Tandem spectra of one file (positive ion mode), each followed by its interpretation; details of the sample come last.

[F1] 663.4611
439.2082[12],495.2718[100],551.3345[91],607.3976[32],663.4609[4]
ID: [M+H]+ of C42H63O4P, probably Tris(2,4-di-tert-butylphenyl)phosphate, CC(C)(C)c1ccc(OP(=O)(Oc2ccc(C(C)(C)C)cc2C(C)(C)C)Oc2ccc(C(C)(C)C)cc2C(C)(C)C)c(C(C)(C)C)c1. Likely class: Organic phosphoric acids and derivatives. Confidence 0.80. RT = 65.3 min.
Ranked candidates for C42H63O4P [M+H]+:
  Tris(2,4-di-tert-butylphenyl)phosphate, CC(C)(C)c1ccc(OP(=O)(Oc2ccc(C(C)(C)C)cc2C(C)(C)C)Oc2ccc(C(C)(C)C)cc2C(C)(C)C)c(C(C)(C)C)c1: 80%
  tris(3,5-ditert-butylphenyl) phosphate, CC(C)(C)c1cc(OP(=O)(Oc2cc(C(C)(C)C)cc(C(C)(C)C)c2)Oc2cc(C(C)(C)C)cc(C(C)(C)C)c2)cc(C(C)(C)C)c1: 4%
  other: 16%
Peaks:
  439.2082 = C26H32O4P+
  495.2718 = C30H40O4P+ loss of C12H24
  551.3345 = C34H48O4P+ loss of C8H16
  607.3976 = C38H56O4P+ loss of C4H8
  663.4609 = C42H64O4P+ (precursor)

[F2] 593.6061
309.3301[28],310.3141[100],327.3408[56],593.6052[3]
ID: [M+H]+ of C38H76N2O2; probably CCCCCCCCCCCCCCCCCC(=O)NCCNC(=O)CCCCCCCCCCCCCCCCC or a near isomer. Likely class: Fatty Acyls. Confidence 0.75. RT = 65.2 min.
Ranked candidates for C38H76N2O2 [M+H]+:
  CCCCCCCCCCCCCCCCCC(=O)NCCNC(=O)CCCCCCCCCCCCCCCCC: 75%
  other: 25%
Peaks:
  309.3301 = C20H41N2+
  310.3141 = C20H40NO+
  327.3408 = C20H43N2O+
  593.6052 = C38H77N2O2+ (precursor)

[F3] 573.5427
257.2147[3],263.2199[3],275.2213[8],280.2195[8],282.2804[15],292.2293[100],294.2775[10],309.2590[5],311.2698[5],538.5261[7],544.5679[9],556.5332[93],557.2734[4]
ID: The ion is C37H69N2O2+. This scan alone may not settle the call. RT = 65.6 min

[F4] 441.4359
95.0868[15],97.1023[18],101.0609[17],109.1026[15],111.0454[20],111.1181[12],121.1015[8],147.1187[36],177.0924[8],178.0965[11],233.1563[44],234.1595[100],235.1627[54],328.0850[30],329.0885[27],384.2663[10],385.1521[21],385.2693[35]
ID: By mass alone: 147.1187 C11H15+, 111.1181 C8H15+, 111.0454 C6H7O2+, 109.1026 C8H13+, 101.0609 C5H9O2+, 97.1023 C7H13+, 95.0868 C7H11+. No formula scored well. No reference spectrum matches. RT = 65.7 min

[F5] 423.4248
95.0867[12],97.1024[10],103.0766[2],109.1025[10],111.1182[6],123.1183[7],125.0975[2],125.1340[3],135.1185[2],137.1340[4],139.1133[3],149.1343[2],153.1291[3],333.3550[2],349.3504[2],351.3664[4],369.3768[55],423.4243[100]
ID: Tentative formulas, best first: C28H55O2+ (score 0.56, explains 100%). Under C28H55O2+: main product ions: 369.3768 C24H49O2+, 351.3664 C24H47O+, 333.3550 C24H45+, 153.1291 C10H17O+, 149.1343 C11H17+, 139.1133 C9H15O+, 137.1340 C10H17+, 135.1185 C10H15+, 125.1340 C9H17+, 125.0975 C8H13O+, 123.1183 C9H15+, 111.1182 C8H15+, 109.1025 C8H13+, 97.1024 C7H13+, 95.0867 C7H11+. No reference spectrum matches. RT = 65.7 min

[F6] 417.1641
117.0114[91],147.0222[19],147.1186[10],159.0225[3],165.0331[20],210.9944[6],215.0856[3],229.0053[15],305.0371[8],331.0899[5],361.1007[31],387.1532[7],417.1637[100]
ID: Tentatively CC(C)(C)c1ccc(OP2OCC3(COP(O)OC3)CO2)c(C(C)(C)C)c1 or a related isomer (C19H30O6P2, [M+H]+). Confidence 0.52. RT = 64.7 min.
Ranked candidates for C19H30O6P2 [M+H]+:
  CC(C)(C)c1ccc(OP2OCC3(COP(O)OC3)CO2)c(C(C)(C)C)c1: 35%
  CC(C)(C)c1cccc(C(C)(C)C)c1OP1OCC2(COP(O)OC2)CO1 (in silico): 3%
  other: 62%
Peaks:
  147.0222 = C5H8O3P+
  147.1186 = C11H15+
  210.9944 = C5H9O5P2+
  229.0053 = C5H11O6P2+ loss of C14H20
  305.0371 = C11H15O6P2+ loss of C8H16
  331.0899 = C14H21O5P2+ loss of C5H10O
  361.1007 = C15H23O6P2+ loss of C4H8
  387.1532 = C18H29O5P2+ loss of CH2O
  417.1637 = C19H31O6P2+ (precursor)

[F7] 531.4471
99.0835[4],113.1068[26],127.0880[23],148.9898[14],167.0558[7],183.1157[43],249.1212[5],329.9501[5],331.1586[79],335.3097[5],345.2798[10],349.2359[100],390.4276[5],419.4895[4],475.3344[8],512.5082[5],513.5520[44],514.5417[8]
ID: Tentative composition C34H59O4+. This scan alone may not settle the call. RT = 65.1 min

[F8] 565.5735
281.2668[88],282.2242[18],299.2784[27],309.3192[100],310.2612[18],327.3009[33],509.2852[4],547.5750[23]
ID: The ion is C36H73N2O2+. This scan alone may not settle the call. RT = 64.8 min

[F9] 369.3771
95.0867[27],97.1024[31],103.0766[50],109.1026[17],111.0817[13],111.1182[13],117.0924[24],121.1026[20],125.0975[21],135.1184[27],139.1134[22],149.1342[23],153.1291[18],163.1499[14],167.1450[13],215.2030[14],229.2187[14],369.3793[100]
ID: Tentative composition C24H49O2+. Likely class: Fatty Acyls. Confidence 0.89. RT = 65.7 min.
Peaks:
  95.0867 = C7H11+
  97.1024 = C7H13+
  103.0766 = C5H11O2+
  109.1026 = C8H13+
  111.0817 = C7H11O+
  111.1182 = C8H15+
  117.0924 = C6H13O2+
  121.1026 = C9H13+
  125.0975 = C8H13O+
  135.1184 = C10H15+
  139.1134 = C9H15O+
  149.1342 = C11H17+
  153.1291 = C10H17O+
  163.1499 = C12H19+
  167.1450 = C11H19O+
  215.2030 = C13H27O2+ loss of C11H22
  229.2187 = C14H29O2+ loss of C10H20
  369.3793 = C24H49O2+ (precursor)

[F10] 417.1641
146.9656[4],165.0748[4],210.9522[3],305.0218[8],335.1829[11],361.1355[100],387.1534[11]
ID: Tentatively CC(C)(C)c1ccc(OP2OCC3(COP(O)OC3)CO2)c(C(C)(C)C)c1 (C19H30O6P2, [M+H]+). This scan alone may not settle the call. Confidence 0.52. RT = 65.8 min.
Ranked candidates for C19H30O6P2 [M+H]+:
  CC(C)(C)c1ccc(OP2OCC3(COP(O)OC3)CO2)c(C(C)(C)C)c1: 52%
  other: 48%
Peaks:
  361.1355 = C16H27O5P2+ loss of C3H4O
  387.1534 = C18H29O5P2+ loss of CH2O

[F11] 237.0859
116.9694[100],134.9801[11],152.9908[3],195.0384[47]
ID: Likely calcium adduct ion: CaC8H21O3S+. Confidence 0.93. RT = 64.8 min

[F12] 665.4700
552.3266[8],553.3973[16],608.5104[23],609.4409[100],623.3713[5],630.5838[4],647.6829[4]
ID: Tentative formulas, best first: C38H65O9+ (score 0.17, explains 42%). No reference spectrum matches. RT = 65.5 min

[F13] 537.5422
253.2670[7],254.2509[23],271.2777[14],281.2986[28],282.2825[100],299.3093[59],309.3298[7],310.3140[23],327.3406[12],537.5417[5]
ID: Ion C34H69N2O2+, likely [M+H]+ of C34H68N2O2; structure open. Likely class: Fatty Acyls. Confidence 0.99. RT = 65.6 min.
Ranked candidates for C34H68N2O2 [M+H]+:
  N-[2-(hexadecanoylamino)ethyl]hexadecanamide, CCCCCCCCCCCCCCCC(=O)NCCNC(=O)CCCCCCCCCCCCCCC: 30%
  CCCCCCCCCCCCCCCCCC(=O)NCCNC(=O)CCCCCCCCCCCCC (in silico): 4%
  other: 66%
Peaks:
  253.2670 = C16H33N2+
  254.2509 = C16H32NO+
  271.2777 = C16H35N2O+
  281.2986 = C18H37N2+
  282.2825 = C18H36NO+
  299.3093 = C18H39N2O+
  309.3298 = C20H41N2+
  310.3140 = C20H40NO+
  327.3406 = C20H43N2O+
  537.5417 = C34H69N2O2+ (precursor)

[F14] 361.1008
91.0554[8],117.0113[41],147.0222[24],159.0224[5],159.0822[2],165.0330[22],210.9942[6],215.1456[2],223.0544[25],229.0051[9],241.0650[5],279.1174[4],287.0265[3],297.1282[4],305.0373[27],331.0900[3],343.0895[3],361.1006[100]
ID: Likely calcium adduct ion: CaC17H21O6+. Confidence 0.58. RT = 65.2 min

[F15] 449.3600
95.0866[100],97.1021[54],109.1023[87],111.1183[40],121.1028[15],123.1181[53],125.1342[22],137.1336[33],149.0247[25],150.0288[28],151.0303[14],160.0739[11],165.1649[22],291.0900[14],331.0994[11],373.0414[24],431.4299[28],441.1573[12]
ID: By mass alone: 137.1336 C10H17+, 125.1342 C9H17+, 123.1181 C9H15+, 121.1028 C9H13+, 111.1183 C8H15+, 109.1023 C8H13+, 97.1021 C7H13+, 95.0866 C7H11+. Tentative formulas, best first: C27H49N2OS+ (score 0.09, explains 56%). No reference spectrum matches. RT = 65.4 min

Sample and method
Source: Mus musculus
Mass spectrometer: LTQ Orbitrap Velos
Preparation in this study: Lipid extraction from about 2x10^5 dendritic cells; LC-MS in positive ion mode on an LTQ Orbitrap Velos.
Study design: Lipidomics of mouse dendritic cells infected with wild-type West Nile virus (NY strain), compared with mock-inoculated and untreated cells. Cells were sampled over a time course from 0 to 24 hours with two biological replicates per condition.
Time: 24 h
Material: dendritic cells
Treatment: mock inoculum
Method: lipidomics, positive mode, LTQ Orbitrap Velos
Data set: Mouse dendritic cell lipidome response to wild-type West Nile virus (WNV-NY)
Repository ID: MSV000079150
